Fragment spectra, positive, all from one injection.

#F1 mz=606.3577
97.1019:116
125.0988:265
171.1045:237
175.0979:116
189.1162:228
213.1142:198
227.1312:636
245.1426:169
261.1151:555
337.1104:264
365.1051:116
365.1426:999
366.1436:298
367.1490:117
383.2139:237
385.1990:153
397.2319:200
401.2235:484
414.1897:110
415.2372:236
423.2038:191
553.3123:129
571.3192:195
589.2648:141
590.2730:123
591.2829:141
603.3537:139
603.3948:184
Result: Mass differences fit H2O + NH3 to 571.3192. Small ions: 97.1019 C7H13+. No confident formula. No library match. Elutes at 340 s.

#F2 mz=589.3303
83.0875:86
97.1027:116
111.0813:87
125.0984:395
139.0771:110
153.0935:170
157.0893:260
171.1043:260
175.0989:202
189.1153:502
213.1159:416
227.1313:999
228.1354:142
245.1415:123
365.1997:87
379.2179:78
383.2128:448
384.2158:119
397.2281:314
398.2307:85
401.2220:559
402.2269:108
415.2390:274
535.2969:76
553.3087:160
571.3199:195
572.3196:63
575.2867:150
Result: Mass differences fit H2O to 571.3199, 2 H2O to 553.3087. Small ions: 125.0984 C8H13O+, 97.1027 C7H13+, 83.0875 C6H11+. Ranked ion formulas (unconfirmed): C35H45N2O6+, score 0.10. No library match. Elutes at 339 s.

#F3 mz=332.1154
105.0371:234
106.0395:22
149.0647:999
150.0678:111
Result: Ranked ion formulas (unconfirmed): C14H22NO6S+, score 0.13. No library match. Elutes at 303 s.

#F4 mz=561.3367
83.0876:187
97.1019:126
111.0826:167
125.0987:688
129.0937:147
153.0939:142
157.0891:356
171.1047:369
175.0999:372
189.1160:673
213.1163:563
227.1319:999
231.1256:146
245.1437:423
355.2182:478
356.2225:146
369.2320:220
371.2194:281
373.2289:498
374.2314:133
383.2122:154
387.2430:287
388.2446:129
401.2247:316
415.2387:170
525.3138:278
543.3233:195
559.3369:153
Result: Mass differences fit 2 H2O to 525.3138. Small ions: 125.0987 C8H13O+, 111.0826 C7H11O+, 97.1019 C7H13+, 83.0876 C6H11+. No confident formula. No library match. Elutes at 333 s.

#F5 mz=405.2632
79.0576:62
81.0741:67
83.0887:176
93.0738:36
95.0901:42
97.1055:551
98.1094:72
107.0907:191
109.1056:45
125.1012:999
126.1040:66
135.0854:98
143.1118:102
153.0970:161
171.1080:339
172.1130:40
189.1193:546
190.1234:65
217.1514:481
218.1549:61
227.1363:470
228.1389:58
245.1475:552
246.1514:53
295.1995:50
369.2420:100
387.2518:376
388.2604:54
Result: Composition C24H37O5+; not identified further. This scan alone may not settle the call. Much of the strong signal is not assigned to this ion. Elutes at 282 s.

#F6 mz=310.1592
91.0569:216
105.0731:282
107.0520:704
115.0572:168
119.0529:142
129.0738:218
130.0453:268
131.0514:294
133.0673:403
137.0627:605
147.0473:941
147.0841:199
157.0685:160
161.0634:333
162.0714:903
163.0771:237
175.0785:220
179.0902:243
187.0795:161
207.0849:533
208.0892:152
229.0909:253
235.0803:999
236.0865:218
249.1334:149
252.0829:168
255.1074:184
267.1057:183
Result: Ranked ion formulas (unconfirmed): C15H24N3O2S+, score 0.23. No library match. Elutes at 322 s.

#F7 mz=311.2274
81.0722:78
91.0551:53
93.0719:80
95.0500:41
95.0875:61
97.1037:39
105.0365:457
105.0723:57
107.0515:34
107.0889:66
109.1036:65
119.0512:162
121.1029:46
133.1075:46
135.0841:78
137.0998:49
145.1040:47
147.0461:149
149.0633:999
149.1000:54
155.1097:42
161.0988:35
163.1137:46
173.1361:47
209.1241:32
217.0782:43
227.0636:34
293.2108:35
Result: Small ions: 109.1036 C8H13+, 95.0875 C7H11+, 93.0719 C7H9+, 81.0722 C6H9+. No confident formula. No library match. Elutes at 330 s.

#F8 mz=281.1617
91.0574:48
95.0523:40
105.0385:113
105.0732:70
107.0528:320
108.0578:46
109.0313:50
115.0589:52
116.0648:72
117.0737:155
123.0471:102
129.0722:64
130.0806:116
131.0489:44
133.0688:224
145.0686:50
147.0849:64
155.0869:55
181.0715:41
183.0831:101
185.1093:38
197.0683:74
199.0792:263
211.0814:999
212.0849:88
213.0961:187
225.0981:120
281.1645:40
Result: Ion formula probably C18H21N2O+. This scan alone may not settle the call. Much of the strong signal is not assigned to this ion. Elutes at 307 s.

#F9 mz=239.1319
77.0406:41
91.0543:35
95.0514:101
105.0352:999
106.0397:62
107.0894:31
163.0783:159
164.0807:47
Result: Small ions: 95.0514 C6H7O+. Ranked ion formulas (unconfirmed): C10H23O4S+, score 0.20. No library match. Elutes at 339 s.

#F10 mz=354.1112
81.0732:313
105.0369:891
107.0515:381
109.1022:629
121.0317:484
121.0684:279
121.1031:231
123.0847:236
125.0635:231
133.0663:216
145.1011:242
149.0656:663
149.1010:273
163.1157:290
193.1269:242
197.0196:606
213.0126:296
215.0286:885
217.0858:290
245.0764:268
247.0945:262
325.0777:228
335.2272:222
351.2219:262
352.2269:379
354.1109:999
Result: Reads as metal adduct ion. This scan alone may not settle the call. Confidence 0.61. Elutes at 315 s.

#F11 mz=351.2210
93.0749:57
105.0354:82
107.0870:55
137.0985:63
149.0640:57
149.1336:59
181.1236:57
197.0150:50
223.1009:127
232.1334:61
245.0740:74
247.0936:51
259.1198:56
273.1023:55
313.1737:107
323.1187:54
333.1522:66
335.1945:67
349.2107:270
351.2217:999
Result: Ion formula probably C20H31O5+. This scan alone may not settle the call. Elutes at 329 s.

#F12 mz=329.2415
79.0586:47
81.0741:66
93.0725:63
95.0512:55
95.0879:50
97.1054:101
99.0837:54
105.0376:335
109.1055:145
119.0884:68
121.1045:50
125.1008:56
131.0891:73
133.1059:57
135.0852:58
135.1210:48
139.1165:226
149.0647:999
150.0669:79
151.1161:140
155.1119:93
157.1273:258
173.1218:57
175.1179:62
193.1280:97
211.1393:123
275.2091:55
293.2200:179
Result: Mass differences fit 2 H2O to 293.2200. Small ions: 95.0512 C6H7O+. No confident formula. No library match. Elutes at 301 s.

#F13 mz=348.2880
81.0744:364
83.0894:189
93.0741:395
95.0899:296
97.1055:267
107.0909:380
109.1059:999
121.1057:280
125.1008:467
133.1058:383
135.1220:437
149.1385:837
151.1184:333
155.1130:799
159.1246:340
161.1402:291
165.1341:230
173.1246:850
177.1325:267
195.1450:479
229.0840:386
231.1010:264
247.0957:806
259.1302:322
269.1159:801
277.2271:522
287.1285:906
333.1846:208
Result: No confident formula. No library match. Elutes at 282 s.

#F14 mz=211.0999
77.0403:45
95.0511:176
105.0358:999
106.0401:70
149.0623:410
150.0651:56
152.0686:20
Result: Ranked ion formulas (unconfirmed): C8H19O4S+, score 0.64. The first would be C8H18O4S as [M+H]+. Under C8H19O4S+: fragments: 149.0623 C6H13O2S+, 95.0511 C6H7O+, 77.0403 C6H5+. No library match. Elutes at 337 s.

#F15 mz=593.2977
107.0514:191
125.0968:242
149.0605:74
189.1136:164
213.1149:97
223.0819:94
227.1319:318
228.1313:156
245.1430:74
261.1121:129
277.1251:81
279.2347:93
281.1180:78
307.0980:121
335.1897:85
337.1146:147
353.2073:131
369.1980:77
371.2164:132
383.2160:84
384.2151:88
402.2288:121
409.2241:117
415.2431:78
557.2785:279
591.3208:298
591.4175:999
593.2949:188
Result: Mass differences fit 2 H2O to 557.2785. No confident formula. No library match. Elutes at 337 s.

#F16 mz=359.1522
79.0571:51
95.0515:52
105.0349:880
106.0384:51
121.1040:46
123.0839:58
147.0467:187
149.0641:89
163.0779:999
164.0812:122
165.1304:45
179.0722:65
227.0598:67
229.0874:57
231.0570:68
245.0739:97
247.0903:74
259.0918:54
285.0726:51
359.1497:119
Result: Ion formula probably C20H23O6+. This scan alone may not settle the call. Confidence 0.68. Elutes at 338 s.
Peak assignments: m/z 95.0515 C6H7O+ | m/z 105.0349 C7H5O+ | m/z 147.0467 C9H7O2+ | m/z 163.0779 C10H11O2+ | m/z 179.0722 C10H11O3+ | m/z 229.0874 C14H13O3+ | m/z 359.1497 precursor

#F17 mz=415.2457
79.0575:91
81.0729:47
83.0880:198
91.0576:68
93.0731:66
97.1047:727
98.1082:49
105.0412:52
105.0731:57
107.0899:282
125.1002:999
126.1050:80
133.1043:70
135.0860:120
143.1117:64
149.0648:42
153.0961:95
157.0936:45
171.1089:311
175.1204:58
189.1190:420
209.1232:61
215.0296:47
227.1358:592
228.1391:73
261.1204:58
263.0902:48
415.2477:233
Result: Ion formula probably C23H36NaO5+. This ion alone may not settle the call. Much of the strong signal is not assigned to this ion. Elutes at 294 s.

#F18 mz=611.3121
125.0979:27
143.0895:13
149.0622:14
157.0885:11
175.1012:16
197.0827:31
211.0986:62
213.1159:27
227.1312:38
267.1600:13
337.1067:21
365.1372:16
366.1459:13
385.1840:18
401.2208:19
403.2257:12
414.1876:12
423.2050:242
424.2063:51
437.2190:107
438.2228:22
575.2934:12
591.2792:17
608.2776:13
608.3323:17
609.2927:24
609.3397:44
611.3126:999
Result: Ion formula probably C29H48NaO12+. Elutes at 340 s.
Peak assignments: m/z 125.0979 C8H13O+ | m/z 149.0622 C9H9O2+ | m/z 157.0885 C8H13O3+ | m/z 197.0827 C10H13O4+ | m/z 211.0986 C11H15O4+ | m/z 227.1312 C12H19O4+ | m/z 611.3126 precursor

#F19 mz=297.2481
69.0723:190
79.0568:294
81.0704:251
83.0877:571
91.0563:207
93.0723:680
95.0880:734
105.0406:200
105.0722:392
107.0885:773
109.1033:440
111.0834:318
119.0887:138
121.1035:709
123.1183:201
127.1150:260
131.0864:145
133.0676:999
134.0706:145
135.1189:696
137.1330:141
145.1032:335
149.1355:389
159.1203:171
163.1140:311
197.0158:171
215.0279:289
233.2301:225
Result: Small ions: 121.1035 C9H13+, 109.1033 C8H13+, 83.0877 C6H11+. No confident formula. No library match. Elutes at 331 s.

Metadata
Source: Homo sapiens
MS platform: maXis
Preparation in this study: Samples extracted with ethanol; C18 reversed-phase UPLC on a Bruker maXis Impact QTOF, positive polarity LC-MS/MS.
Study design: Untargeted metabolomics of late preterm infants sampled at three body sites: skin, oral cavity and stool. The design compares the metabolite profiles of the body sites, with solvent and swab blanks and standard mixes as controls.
Material: oral cavity swab
Method: C18 RP-UPLC maXis Impact positive mode
Clinical group: healthy late preterm infant
